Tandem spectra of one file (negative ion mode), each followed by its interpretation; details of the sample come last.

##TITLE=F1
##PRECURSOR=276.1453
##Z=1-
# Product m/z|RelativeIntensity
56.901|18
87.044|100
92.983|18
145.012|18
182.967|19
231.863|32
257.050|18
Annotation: Tentative composition C12H22NO6-. It comes off at 249 s. Collision energy 30.
Peaks:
  m/z 87.044 C4H7O2-
  m/z 92.983 CHO5-

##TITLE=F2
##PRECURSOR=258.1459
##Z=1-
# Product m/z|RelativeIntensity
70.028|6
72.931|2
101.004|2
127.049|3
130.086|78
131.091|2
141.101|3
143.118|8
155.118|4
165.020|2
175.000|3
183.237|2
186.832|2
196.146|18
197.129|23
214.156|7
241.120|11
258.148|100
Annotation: Candidate ion formulas, none certain: C11H20N3O4- (30% of fragment height). If right, neutral C11H21N3O4, [M-H]-. If C11H20N3O4-: fragment formulas: 155.118 C8H15N2O-, 143.118 C7H15N2O-, 141.101 C7H13N2O-, 130.086 C6H12NO2-, 127.049 C5H7N2O2-, 70.028 C3H4NO-. It comes off at 252 s. Collision energy 30.

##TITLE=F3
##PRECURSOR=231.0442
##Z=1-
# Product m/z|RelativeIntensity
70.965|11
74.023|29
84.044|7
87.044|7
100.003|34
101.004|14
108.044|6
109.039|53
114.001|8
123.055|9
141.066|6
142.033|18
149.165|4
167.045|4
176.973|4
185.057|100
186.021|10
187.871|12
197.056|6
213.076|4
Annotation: Composition C8H11N2O4S-; not identified further. A better scan would help confirm this. It comes off at 253 s. Collision energy 30.

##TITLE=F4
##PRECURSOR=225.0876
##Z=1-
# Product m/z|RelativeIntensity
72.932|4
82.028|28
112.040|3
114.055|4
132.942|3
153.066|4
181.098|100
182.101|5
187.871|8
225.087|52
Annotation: Composition C10H13N2O4-; not identified further. A better scan would help confirm this. It comes off at 255 s. Collision energy 30.

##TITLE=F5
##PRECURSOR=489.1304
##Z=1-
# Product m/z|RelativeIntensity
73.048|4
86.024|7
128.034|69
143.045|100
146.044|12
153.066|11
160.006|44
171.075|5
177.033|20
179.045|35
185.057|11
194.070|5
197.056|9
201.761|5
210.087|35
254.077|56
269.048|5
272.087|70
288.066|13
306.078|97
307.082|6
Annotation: Unassigned. It comes off at 256 s. Collision energy 30.

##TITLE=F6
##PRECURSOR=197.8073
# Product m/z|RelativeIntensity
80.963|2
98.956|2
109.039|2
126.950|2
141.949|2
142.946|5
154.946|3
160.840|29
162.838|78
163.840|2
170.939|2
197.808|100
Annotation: Likely inorganic or metal-containing ion. It comes off at 257 s. Collision energy 30.

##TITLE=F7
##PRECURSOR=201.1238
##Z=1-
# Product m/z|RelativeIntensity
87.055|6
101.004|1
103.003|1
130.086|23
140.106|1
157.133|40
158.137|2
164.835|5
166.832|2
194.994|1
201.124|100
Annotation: [M-H]- of C9H18N2O3; a weak lead is Ala-Leu, CC(C)CC(NC(=O)C(C)N)C(=O)O or something close to it. Likely class: Carboxylic acids and derivatives. It comes off at 257 s. Collision energy 30.
Peaks:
  m/z 87.055 C3H7N2O-
  m/z 130.086 C6H12NO2- loss of C3H5NO
  m/z 157.133 C8H17N2O- loss of CO2
  m/z 201.124 C9H17N2O3- (precursor)
Possible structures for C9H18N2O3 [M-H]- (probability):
  54% Ala-Leu, CC(C)CC(NC(=O)C(C)N)C(=O)O
  12% Ala-Ile, CCC(C)C(NC(=O)C(C)N)C(=O)O
  34% something else

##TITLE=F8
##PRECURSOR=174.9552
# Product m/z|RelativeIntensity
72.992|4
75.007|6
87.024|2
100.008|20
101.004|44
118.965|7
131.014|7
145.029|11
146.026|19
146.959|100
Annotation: Mass differences fit CO to 146.959. It comes off at 257 s. Collision energy 30.

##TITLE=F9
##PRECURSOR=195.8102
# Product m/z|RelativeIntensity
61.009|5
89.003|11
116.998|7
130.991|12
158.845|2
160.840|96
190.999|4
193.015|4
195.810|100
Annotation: Likely inorganic or metal-containing ion. The spectrum may be mixed. It comes off at 258 s. Collision energy 30.

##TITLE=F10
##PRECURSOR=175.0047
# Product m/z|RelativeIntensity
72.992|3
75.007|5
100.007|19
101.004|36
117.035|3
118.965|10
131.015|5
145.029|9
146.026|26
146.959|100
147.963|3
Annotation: Mass differences fit C2H2O3 to 101.004. It comes off at 260 s. Collision energy 30.

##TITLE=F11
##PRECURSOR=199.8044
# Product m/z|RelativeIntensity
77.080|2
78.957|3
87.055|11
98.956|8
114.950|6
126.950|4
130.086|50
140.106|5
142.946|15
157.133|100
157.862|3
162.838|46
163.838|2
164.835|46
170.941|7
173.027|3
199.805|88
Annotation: Likely inorganic or metal-containing ion. It comes off at 260 s. Collision energy 30.

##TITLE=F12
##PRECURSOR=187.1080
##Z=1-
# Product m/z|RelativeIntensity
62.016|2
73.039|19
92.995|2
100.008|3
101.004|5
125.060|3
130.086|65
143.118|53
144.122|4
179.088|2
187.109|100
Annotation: Mass differences fit CO2 to 143.118. It comes off at 261 s. Collision energy 30.

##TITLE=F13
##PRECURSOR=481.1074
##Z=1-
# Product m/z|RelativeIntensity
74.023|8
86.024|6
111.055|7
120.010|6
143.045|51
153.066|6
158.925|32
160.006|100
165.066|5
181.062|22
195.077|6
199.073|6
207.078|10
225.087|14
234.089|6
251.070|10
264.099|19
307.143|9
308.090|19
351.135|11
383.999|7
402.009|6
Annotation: Not annotated. It comes off at 262 s. Collision energy 30.

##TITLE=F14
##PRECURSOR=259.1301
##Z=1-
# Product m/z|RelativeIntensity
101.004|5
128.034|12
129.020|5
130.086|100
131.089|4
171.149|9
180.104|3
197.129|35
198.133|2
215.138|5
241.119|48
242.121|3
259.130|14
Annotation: Tentative composition C11H19N2O5-. This spectrum alone may not be enough to confirm it. It comes off at 268 s. Collision energy 30.
Peaks:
  m/z 128.034 C5H6NO3-
  m/z 130.086 C6H12NO2-
  m/z 171.149 C9H19N2O- loss of C2O4
  m/z 215.138 C10H19N2O3- loss of CO2
  m/z 259.130 C11H19N2O5- (precursor)
Possible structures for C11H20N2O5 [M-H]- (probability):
  12% gamma-Glutamylleucine, CC(C)CC(NC(=O)CCC(N)C(=O)O)C(=O)O
  9% gamma-Glu-Ile, CCC(C)C(NC(=O)CCC(N)C(=O)O)C(=O)O
  79% something else

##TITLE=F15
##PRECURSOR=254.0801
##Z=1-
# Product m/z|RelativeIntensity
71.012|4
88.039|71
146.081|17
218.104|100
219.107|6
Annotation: Composition C9H17ClNO5-; not identified further. Another ion of the same compound would help confirm this. It comes off at 270 s. Collision energy 30.

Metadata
Source: Homo sapiens
MS platform: Agilent 6545 QTOF
Genotype: control (empty vector)
Extract: 80% methanol
Material: breast cancer cells
Strain: MDA-MB-231
Sample: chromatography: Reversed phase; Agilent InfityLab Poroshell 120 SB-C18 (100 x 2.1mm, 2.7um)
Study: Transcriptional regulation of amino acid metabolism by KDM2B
